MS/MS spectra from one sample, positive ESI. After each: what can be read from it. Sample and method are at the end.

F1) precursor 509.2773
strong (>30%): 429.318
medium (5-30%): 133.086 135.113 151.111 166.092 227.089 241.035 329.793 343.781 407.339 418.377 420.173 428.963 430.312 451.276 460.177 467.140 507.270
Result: Low-mass fragments fit 135.113 C5H15N2O2+, 133.086 C6H13O3+. RT 5.6 min.

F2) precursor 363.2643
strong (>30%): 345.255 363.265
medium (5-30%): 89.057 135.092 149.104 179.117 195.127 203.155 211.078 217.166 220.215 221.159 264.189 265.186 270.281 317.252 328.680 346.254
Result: Ion formula probably C21H35N2O3+. RT 5.7 min.

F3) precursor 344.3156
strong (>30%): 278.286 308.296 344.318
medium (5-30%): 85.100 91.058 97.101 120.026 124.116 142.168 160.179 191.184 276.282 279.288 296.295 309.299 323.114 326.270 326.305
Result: Mass differences fit H2O to 326.305. Low-mass fragments fit 97.101 C7H13+. RT 5.8 min.

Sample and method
Sample origin: Homo sapiens
MS platform: maXis impact HD
Study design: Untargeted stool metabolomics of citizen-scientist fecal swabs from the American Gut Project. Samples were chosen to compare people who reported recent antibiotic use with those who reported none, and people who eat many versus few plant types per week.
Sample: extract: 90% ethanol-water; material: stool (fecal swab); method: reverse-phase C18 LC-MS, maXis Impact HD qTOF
Title: American Gut Phase 1 - Metabolomics
